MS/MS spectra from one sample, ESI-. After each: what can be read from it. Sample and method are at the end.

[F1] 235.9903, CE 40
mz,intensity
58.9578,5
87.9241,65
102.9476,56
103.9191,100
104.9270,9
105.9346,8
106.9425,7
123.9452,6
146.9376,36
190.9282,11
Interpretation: Reads as inorganic or metal-containing ion. Confidence 0.80. The spectrum may be mixed. Eluted at 2.5 min.

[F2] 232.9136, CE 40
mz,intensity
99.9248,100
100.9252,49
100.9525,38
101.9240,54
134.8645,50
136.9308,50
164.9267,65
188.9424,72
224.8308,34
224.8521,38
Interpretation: Reads as inorganic or metal-containing ion. Confidence 0.80. The spectrum may be mixed. Eluted at 2.5 min.

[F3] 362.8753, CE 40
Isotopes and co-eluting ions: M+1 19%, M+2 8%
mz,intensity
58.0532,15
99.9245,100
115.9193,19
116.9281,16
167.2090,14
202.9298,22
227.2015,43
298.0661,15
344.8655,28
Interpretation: Reads as inorganic or metal-containing ion. Confidence 0.80. Eluted at 2.5 min.

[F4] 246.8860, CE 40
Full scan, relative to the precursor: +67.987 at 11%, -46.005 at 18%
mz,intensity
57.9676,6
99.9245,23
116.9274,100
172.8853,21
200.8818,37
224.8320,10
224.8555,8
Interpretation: Reads as inorganic or metal-containing ion. Confidence 0.80. Eluted at 2.5 min.

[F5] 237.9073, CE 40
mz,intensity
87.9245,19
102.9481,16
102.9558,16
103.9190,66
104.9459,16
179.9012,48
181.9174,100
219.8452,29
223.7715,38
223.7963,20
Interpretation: Reads as inorganic or metal-containing ion. Confidence 0.80. The spectrum may be mixed. Eluted at 2.5 min.

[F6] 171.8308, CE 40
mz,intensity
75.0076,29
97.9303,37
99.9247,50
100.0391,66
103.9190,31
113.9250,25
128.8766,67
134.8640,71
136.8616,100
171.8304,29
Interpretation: Reads as inorganic or metal-containing ion. Confidence 0.80. The spectrum may be mixed. Eluted at 2.5 min.

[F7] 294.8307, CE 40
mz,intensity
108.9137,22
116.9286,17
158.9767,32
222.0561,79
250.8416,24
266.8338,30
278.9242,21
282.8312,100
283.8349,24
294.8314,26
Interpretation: Reads as inorganic or metal-containing ion. Confidence 0.65. The spectrum may be mixed. Eluted at 2.5 min.

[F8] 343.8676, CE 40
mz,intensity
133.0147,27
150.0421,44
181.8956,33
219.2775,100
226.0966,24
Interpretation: Reads as inorganic or metal-containing ion. A better scan would help confirm this. Confidence 0.78. The spectrum may be mixed. Eluted at 2.5 min.

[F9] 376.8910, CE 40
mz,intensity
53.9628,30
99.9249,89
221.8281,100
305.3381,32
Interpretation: Reads as inorganic or metal-containing ion. Confidence 0.65. Eluted at 2.5 min.

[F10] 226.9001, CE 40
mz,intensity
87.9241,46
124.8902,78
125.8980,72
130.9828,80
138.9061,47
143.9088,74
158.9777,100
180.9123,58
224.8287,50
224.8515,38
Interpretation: Reads as inorganic or metal-containing ion. Confidence 0.80. The spectrum may be mixed. Eluted at 2.5 min.

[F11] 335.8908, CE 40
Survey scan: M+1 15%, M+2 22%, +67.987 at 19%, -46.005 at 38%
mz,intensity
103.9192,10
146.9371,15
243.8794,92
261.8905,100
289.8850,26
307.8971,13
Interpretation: Reads as inorganic or metal-containing ion. Confidence 0.80. Eluted at 2.5 min.

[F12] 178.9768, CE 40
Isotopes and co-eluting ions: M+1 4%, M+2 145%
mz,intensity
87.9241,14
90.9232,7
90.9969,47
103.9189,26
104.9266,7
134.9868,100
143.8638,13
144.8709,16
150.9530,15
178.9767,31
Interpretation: Reads as inorganic or metal-containing ion. Confidence 0.80. Eluted at 2.5 min.

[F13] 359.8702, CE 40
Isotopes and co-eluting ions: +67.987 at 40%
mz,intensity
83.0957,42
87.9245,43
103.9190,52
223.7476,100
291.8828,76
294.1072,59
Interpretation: Reads as inorganic or metal-containing ion. Confidence 0.65. Eluted at 2.5 min.

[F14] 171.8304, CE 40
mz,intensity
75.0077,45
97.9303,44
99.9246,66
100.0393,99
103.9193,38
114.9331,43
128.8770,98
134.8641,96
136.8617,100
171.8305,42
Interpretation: Reads as inorganic or metal-containing ion. Confidence 0.80. The spectrum may be mixed. Eluted at 2.5 min.

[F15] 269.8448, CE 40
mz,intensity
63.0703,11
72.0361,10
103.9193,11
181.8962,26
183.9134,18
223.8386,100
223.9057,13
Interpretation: Reads as inorganic or metal-containing ion. Confidence 0.80. The spectrum may be mixed. Eluted at 2.5 min.

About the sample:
Organism or sample type: Edwardsiella tarda
Mass spectrometer: Agilent 6470A
Strain: ATCC 15947
Time: 5 h
Treatment: exogenous L-arginine
Medium: M9 minimal medium
Material: Bacterial cells
Run details: sample source: Wild-type
Study: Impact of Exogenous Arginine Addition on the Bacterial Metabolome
